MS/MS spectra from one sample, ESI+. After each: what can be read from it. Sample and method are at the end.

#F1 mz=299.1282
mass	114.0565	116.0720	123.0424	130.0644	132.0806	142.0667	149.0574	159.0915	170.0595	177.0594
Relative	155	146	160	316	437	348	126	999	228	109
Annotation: Tentative composition C18H19O4+. This ion alone may not settle the call. Some main peaks are unassigned, so the spectrum may be mixed. Retention time: 167 s.

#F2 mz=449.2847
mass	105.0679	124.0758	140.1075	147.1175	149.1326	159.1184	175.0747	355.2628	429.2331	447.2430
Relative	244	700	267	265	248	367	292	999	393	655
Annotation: By mass alone: 149.1326 C11H17+, 147.1175 C11H15+, 140.1075 C8H14NO+, 124.0758 C7H10NO+. Retention time: 303 s.

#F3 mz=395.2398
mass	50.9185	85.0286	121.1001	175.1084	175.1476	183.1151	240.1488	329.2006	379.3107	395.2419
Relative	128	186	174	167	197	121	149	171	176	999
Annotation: Tentative composition C20H36NaO6+. Some main peaks are unassigned, so the spectrum may be mixed. Retention time: 383 s.

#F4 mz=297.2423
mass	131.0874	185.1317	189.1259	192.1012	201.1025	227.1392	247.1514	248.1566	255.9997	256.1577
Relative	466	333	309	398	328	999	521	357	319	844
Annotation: Tentative composition C18H33O3+. Some main peaks are unassigned, so the spectrum may be mixed. Retention time: 392 s.

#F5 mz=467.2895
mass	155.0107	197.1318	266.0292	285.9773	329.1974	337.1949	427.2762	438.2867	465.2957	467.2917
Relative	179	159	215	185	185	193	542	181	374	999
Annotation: Not annotated. Retention time: 412 s.

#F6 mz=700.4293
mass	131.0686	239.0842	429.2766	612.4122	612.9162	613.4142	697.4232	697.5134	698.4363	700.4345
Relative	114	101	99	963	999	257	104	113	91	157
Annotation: Not annotated. Retention time: 440 s.

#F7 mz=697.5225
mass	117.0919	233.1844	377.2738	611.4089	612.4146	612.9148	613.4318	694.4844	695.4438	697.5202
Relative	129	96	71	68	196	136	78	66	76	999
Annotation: Unassigned. Retention time: 444 s.

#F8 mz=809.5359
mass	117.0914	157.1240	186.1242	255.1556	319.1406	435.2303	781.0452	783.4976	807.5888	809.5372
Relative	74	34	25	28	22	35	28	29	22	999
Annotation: By mass alone: 117.0914 C6H13O2+. Retention time: 507 s.

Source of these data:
Organism: Mus musculus
Mass spectrometer: maXis
Study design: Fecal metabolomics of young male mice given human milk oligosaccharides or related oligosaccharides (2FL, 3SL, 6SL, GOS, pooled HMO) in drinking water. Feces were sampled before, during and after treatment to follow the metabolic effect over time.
Treatment stage: Post-treatment
Method: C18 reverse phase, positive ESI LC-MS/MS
Treatment: 6SL in drinking water
Time: day after treatment: d8
Material: feces
Keywords: Metabolomics
Repository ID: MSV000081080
